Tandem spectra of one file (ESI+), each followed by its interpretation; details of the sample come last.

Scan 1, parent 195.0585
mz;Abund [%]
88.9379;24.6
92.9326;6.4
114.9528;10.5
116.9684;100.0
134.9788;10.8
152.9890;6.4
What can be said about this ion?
Reads as inorganic or metal-containing ion. Retention 12.6 min.

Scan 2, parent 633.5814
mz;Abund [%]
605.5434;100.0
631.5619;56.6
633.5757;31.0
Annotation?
Reads as inorganic or metal-containing ion. Retention 10.8 min.

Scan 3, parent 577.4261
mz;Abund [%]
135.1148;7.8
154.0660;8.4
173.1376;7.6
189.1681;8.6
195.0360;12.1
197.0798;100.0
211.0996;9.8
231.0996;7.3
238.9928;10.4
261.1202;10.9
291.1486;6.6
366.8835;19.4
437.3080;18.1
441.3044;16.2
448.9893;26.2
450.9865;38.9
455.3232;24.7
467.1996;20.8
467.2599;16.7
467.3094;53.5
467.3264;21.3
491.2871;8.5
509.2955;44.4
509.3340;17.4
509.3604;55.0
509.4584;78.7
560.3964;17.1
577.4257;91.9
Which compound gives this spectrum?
Low-mass fragments fit 154.0660 C11H8N+. Formula: undetermined. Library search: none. Retention 10.0 min.

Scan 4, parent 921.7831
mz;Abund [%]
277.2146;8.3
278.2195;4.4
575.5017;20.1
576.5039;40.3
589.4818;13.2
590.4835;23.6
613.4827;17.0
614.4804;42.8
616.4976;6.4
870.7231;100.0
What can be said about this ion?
Best ion formula, uncertain: C55H105N2O8+. This ion alone may not settle the call. Retention 9.1 min.

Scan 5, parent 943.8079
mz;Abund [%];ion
325.2096;9.1;
575.5023;6.5;C37H67O4+
577.5161;7.7;C37H69O4+
578.5152;12.7;
579.5270;11.0;
597.4860;9.5;C39H65O4+
599.5018;37.7;C39H67O4+
601.5165;54.3;C39H69O4+
625.5190;54.5;C41H69O4+
627.5347;100.0;C41H71O4+
629.5454;12.0;
639.4968;7.8;C41H67O5+
641.5049;7.0;
651.5354;7.3;C43H71O4+
653.5454;4.3;
877.7383;6.2;
889.7488;5.7;
907.7426;5.1;
907.7752;43.1;
924.7980;68.7;C63H104O4+•
940.7470;5.1;
940.7872;5.2;
941.8138;7.0;
What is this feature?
Best ion formula, uncertain: C63H107O5+. Retention 10.3 min.

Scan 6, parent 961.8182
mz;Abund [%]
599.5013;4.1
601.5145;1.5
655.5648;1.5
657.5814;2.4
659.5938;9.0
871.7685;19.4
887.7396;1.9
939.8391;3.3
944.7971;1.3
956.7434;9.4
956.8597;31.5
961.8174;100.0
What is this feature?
Best ion formula, uncertain: C61H110NaO6+. Retention 10.9 min.

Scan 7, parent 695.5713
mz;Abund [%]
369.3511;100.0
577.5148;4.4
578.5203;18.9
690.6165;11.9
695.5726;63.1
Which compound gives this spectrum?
Probably CE 20:4, C47H76O2, as [M+Na]+. Retention 10.6 min.

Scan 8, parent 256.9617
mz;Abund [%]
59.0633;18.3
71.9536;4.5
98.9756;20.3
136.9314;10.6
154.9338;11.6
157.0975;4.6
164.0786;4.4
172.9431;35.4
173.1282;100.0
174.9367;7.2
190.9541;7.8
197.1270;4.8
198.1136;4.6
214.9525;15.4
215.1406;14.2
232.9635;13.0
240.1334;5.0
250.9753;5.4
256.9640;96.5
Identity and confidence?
Reads as inorganic or metal-containing ion. Retention 13.2 min.

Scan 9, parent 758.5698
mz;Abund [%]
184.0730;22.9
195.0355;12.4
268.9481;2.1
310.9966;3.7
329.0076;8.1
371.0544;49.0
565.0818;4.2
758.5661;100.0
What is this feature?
The ion is C42H81NO8P+. Retention 12.9 min.

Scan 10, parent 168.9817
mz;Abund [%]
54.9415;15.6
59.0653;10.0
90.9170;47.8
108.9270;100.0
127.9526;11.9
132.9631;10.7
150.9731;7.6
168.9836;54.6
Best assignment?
Reads as inorganic or metal-containing ion. Retention 13.1 min.

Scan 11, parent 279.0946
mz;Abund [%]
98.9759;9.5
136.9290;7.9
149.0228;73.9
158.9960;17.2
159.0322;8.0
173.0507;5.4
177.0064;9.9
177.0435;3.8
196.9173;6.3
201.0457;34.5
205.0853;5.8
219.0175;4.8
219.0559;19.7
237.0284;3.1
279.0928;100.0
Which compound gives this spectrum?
The ion is C18H16OP+. Retention 13.4 min.

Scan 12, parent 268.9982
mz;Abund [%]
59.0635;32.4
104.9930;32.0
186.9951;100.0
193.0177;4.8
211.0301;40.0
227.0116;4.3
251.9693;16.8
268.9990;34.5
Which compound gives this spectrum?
Probably not a sample metabolite as such: salt cluster ion, C6H9O6Na4+. Retention 12.8 min.

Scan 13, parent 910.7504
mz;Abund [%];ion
277.2155;7.1;C18H29O2+
573.4880;4.3;C37H65O4+
575.5044;11.1;C37H67O4+
589.4822;16.3;C37H65O5+
590.4866;4.1;
591.4933;6.4;
597.4862;19.3;C39H65O4+
599.5024;36.2;C39H67O4+
601.5178;13.1;C39H69O4+
611.4666;16.9;C39H63O5+
613.4800;59.8;C39H65O5+
615.4962;18.7;C39H67O5+
637.4813;7.8;C41H65O5+
853.7270;54.9;C55H97O6+ loss of C2H3NO
871.7269;7.5;
875.7195;10.0;
875.7666;4.4;
888.7562;40.1;
893.7215;100.0;C57H97O7+ loss of NH3
Annotation?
Best ion formula, uncertain: C57H100NO7+. Retention 9.1 min.

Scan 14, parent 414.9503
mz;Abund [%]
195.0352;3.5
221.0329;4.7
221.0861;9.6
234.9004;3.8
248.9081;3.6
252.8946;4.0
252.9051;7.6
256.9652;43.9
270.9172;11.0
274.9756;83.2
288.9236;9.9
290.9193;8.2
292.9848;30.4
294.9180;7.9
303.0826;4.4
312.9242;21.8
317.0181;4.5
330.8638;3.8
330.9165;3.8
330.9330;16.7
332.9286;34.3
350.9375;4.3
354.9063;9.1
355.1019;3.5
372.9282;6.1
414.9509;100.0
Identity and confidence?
Reads as inorganic or metal-containing ion. Retention 13.4 min.

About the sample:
Species: Rattus norvegicus
Preparation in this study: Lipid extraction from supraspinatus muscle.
Time: 0 days after surgery
Material: supraspinatus muscle
Setting: left shoulder
Health: rotator cuff tear
Dataset: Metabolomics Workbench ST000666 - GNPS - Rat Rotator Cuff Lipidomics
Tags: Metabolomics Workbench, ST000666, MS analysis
